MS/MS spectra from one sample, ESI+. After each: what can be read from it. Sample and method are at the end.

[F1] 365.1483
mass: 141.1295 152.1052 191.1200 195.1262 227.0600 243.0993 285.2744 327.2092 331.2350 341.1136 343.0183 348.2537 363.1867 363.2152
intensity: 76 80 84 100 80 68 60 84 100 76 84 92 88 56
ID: Best ion formula, uncertain: C19H22N2NaO4+. Another ion of the same compound would help confirm this. Retention time: 298 s.

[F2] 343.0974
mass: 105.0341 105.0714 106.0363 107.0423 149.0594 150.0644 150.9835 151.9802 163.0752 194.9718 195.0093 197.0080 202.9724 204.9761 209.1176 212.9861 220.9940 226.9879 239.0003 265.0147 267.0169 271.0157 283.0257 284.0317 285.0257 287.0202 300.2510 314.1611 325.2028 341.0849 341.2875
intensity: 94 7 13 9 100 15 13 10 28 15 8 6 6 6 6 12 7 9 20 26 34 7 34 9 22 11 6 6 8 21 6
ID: Probably not a sample metabolite as such: calcium adduct ion, CaC18H23O2S+. Retention time: 324 s.

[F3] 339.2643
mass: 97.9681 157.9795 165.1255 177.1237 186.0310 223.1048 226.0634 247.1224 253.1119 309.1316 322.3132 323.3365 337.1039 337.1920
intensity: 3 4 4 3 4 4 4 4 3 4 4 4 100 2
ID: Best ion formula, uncertain: C19H35N2O3+. Another ion of the same compound would help confirm this. Much of the strong signal is not assigned to this ion. Retention time: 330 s.

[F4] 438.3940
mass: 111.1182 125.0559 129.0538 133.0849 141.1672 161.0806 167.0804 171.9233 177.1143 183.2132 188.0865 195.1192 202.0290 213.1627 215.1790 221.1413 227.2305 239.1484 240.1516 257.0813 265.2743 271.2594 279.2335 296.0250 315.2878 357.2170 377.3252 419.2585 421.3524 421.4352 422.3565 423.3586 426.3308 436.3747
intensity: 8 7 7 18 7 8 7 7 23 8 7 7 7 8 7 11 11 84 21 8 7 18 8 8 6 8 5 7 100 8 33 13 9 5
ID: Best ion formula, uncertain: C27H52NO3+. Another ion of the same compound would help confirm this. Retention time: 422 s.

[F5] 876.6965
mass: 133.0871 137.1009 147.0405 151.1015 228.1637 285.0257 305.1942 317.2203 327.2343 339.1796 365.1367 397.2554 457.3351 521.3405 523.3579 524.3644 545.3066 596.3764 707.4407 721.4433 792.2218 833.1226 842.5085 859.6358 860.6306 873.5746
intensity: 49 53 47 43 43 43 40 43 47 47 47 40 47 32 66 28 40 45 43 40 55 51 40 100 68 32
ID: Best ion formula, uncertain: C56H94NO6+. This scan alone may not settle the call. Retention time: 470 s.

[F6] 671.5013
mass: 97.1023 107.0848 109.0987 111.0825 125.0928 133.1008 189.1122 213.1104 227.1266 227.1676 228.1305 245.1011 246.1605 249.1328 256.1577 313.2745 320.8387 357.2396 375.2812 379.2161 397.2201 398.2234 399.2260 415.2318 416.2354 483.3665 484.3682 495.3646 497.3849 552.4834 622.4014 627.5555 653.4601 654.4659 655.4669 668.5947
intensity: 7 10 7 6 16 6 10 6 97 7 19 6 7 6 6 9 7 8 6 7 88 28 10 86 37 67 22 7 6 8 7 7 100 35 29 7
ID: Best ion formula, uncertain: C38H71O9+. Retention time: 494 s.

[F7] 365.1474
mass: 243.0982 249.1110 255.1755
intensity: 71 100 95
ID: Best ion formula, uncertain: C19H22N2NaO4+. Retention time: 511 s.

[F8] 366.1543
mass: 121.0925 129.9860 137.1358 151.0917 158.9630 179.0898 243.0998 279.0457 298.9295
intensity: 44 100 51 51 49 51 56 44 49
annotation: - - - - - [C7H15O5+ (C9H10NNaO2 lost)] - [C11H12NaO7+ (C5H13N lost)] -
ID: Best ion formula, uncertain: C16H25NNaO7+. Another ion of the same compound would help confirm this. Retention time: 574 s.

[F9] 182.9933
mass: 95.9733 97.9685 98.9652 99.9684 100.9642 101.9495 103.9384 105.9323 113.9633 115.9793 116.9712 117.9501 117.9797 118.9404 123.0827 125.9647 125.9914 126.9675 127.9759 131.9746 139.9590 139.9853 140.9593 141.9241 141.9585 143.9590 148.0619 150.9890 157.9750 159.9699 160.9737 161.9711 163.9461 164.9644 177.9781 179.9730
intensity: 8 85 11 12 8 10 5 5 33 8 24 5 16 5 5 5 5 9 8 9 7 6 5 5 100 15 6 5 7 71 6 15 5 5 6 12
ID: Likely inorganic or metal-containing ion. Retention time: 596 s.

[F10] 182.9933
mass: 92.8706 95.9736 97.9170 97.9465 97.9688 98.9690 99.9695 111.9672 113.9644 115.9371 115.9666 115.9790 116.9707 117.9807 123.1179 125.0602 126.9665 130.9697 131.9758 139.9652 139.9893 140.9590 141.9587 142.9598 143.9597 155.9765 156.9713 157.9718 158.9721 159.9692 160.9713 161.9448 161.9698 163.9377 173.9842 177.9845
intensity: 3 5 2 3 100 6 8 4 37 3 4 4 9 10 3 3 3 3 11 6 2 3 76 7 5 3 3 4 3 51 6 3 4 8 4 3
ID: Likely inorganic or metal-containing ion. Retention time: 598 s.

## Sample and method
Source: Homo sapiens
Instrument: maXis
Material: skin swab
Project: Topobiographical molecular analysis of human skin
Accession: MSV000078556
